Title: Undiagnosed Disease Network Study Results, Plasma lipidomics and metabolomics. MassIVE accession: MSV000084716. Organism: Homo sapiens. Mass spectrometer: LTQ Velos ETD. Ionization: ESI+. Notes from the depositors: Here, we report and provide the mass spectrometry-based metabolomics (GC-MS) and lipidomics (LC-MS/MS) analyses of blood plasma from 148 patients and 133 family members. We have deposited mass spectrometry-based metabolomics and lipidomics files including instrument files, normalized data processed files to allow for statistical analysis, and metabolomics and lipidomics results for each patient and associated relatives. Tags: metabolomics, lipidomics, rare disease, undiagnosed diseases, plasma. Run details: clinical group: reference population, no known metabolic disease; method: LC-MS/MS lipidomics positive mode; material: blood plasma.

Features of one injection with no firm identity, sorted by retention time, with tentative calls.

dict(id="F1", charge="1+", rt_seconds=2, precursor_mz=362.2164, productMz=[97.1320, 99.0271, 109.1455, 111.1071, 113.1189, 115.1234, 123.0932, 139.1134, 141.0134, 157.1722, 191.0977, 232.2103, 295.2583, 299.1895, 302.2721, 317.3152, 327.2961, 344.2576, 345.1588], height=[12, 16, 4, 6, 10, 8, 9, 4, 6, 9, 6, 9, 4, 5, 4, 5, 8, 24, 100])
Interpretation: Composition C17H32NO7+; not identified further. A better scan would help confirm this. Much of the strong signal is not assigned to this ion.

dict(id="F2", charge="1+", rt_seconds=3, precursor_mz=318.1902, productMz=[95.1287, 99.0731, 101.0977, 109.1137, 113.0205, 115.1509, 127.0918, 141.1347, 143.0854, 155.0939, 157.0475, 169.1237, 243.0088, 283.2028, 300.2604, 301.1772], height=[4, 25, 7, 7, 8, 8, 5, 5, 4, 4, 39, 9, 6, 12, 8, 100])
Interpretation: Composition C15H28NO6+; not identified further. A better scan would help confirm this. Much of the strong signal is not assigned to this ion.

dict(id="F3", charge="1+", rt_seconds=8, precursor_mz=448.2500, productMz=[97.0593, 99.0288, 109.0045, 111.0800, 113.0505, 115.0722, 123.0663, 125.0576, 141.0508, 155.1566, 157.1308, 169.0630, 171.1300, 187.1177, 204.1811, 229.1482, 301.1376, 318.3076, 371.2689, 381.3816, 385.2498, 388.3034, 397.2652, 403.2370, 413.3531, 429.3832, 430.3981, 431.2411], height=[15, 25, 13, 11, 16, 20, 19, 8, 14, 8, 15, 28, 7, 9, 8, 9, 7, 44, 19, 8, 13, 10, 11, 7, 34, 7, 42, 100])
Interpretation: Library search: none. No formula scored well. Fragments with one fitting formula: 123.0663 C5H7N4+, 111.0800 C7H11O+.

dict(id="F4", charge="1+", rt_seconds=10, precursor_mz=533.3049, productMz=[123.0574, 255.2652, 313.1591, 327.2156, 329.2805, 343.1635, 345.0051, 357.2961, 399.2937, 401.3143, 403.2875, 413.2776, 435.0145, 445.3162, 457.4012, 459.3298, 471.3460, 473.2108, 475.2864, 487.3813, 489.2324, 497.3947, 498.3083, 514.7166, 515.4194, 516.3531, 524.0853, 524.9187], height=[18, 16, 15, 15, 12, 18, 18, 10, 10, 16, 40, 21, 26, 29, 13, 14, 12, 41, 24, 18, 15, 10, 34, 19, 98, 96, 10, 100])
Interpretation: Ion formula probably C28H46NaO8+. A better scan would help confirm this. Much of the strong signal is not assigned to this ion.

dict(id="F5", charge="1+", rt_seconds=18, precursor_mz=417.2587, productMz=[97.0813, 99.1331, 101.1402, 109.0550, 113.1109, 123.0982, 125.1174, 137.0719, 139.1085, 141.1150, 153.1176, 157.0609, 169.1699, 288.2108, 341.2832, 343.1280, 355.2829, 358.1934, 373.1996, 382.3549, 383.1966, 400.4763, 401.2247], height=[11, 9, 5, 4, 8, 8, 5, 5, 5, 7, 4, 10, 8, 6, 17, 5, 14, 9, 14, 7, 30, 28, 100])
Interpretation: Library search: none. No formula scored well. Fragments with one fitting formula: 169.1699 C10H21N2+, 157.0609 C6H9N2O3+.

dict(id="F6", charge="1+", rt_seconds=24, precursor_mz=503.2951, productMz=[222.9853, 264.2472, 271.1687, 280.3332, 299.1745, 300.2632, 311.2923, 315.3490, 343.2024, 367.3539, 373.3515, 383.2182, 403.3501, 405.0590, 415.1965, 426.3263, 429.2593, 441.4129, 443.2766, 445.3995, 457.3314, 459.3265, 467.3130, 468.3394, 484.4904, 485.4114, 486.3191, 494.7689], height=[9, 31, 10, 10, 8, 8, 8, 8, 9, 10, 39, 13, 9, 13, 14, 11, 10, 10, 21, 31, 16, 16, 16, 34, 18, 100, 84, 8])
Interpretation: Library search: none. No formula scored well.

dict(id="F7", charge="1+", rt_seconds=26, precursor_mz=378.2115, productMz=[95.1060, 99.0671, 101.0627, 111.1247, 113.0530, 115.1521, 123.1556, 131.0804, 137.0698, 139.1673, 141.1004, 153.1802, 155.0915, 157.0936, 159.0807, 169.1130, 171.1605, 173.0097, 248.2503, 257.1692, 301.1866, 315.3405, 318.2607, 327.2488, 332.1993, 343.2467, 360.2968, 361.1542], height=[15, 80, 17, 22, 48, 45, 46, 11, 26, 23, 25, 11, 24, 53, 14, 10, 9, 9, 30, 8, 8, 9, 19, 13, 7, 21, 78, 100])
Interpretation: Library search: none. No formula scored well.

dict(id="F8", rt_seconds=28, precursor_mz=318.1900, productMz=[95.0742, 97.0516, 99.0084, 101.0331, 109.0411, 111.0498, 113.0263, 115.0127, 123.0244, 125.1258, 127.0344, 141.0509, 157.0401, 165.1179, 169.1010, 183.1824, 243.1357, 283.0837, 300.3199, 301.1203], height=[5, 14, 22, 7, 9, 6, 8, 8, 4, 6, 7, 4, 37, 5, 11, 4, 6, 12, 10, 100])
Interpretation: Composition C15H28NO6+; not identified further. A better scan would help confirm this. Much of the strong signal is not assigned to this ion.

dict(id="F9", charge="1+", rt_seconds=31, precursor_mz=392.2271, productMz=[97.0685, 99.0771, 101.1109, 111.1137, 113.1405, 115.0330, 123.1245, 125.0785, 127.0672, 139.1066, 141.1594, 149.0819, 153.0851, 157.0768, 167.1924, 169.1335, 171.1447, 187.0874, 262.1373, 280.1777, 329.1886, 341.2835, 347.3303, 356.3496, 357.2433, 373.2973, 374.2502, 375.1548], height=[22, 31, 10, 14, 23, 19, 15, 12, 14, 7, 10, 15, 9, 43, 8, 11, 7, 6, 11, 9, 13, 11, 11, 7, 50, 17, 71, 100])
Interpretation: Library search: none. No formula scored well. Fragments with one fitting formula: 169.1335 C9H17N2O+, 149.0819 C7H9N4+.

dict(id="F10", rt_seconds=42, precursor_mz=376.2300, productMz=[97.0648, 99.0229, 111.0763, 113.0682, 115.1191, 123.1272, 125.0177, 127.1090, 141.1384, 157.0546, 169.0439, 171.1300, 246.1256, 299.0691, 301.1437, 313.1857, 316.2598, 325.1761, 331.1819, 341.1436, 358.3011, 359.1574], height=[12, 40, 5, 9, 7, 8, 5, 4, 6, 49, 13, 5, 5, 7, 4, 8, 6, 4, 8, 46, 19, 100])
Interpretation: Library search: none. No formula scored well. Fragments with one fitting formula: 141.1384 C8H17N2+, 97.0648 C6H9O+.

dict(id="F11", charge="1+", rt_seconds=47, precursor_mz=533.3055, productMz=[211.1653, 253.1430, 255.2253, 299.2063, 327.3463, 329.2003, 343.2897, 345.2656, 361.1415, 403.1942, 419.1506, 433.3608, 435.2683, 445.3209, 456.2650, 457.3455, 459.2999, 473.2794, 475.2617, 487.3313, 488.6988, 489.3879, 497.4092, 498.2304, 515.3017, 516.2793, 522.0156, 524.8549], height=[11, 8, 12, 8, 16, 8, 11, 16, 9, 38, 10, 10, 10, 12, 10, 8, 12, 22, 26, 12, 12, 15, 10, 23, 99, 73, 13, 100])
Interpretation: Ion formula probably C28H46NaO8+. A better scan would help confirm this. Much of the strong signal is not assigned to this ion.

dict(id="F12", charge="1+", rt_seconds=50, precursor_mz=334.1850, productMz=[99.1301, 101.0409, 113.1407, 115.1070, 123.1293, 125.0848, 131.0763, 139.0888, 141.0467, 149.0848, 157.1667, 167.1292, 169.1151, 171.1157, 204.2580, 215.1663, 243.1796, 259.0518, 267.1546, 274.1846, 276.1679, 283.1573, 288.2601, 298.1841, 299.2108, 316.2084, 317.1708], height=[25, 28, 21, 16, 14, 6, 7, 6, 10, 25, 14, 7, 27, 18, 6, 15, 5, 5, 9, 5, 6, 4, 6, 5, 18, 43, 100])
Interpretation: Ion formula probably C15H28NO7+. A better scan would help confirm this. Much of the strong signal is not assigned to this ion.

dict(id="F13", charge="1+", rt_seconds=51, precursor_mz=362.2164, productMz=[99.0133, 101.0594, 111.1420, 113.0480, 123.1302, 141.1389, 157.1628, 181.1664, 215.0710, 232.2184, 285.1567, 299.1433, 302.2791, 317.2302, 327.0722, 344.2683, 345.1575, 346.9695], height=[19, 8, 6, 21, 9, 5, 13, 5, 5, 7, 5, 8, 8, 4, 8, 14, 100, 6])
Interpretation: Composition C17H32NO7+; not identified further. A better scan would help confirm this. Much of the strong signal is not assigned to this ion.

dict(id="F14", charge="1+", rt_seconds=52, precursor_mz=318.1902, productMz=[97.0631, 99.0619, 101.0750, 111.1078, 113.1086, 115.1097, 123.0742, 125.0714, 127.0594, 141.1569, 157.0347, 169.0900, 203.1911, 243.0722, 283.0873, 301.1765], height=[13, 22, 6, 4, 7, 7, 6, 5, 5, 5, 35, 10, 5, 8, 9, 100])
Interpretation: Composition C15H28NO6+; not identified further. A better scan would help confirm this. Much of the strong signal is not assigned to this ion.

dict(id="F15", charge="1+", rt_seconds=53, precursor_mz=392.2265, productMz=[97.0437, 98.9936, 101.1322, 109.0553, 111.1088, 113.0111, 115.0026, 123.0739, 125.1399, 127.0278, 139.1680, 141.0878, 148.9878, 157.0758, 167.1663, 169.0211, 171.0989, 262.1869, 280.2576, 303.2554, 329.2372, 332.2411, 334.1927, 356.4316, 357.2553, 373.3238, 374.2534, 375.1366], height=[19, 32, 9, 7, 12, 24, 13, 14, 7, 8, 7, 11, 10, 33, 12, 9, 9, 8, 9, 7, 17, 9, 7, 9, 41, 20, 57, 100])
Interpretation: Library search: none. No formula scored well. Fragments with one fitting formula: 157.0758 C10H9N2+, 115.0026 C4H3O4+, 101.1322 C7H17+.

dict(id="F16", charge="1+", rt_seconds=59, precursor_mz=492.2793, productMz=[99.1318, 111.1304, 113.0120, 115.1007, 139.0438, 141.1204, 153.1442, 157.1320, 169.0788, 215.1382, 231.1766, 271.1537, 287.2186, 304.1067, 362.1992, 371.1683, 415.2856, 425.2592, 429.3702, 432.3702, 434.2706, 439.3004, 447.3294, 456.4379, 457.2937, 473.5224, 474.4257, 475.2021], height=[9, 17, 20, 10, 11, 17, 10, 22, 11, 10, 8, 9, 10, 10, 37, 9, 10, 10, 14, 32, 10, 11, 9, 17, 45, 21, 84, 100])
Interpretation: Composition C23H42NO10+; not identified further. A better scan would help confirm this. Much of the strong signal is not assigned to this ion.

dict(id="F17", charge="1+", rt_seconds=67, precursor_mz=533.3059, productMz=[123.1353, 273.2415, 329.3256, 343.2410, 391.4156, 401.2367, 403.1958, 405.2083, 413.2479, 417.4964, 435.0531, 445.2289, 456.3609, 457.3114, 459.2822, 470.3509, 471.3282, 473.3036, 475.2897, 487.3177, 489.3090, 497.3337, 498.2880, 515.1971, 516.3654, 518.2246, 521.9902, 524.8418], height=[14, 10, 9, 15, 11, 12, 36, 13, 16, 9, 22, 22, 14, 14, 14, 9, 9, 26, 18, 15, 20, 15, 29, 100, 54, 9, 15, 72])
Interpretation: Ion formula probably C28H46NaO8+. A better scan would help confirm this. Much of the strong signal is not assigned to this ion.

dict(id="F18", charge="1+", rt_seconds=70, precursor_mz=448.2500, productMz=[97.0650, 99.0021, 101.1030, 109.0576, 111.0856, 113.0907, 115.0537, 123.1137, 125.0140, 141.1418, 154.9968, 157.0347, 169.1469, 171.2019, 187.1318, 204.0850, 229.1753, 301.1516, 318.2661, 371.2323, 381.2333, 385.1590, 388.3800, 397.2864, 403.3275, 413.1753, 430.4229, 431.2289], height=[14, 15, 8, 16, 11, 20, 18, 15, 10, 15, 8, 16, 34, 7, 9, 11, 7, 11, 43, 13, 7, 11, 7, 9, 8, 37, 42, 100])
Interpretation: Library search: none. No formula scored well. Fragments with one fitting formula: 115.0537 C9H7+, 97.0650 C6H9O+.

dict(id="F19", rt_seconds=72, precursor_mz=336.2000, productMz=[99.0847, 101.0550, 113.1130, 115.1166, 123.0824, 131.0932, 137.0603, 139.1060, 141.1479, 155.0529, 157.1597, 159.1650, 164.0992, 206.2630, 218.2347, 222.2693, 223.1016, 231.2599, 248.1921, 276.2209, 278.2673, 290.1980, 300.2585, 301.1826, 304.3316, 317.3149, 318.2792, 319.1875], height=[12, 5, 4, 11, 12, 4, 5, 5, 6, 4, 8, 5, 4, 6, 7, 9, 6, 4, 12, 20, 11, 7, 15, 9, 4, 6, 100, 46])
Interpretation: Ion formula probably C15H30NO7+. Another ion of the same compound would help confirm this. Much of the strong signal is not assigned to this ion.
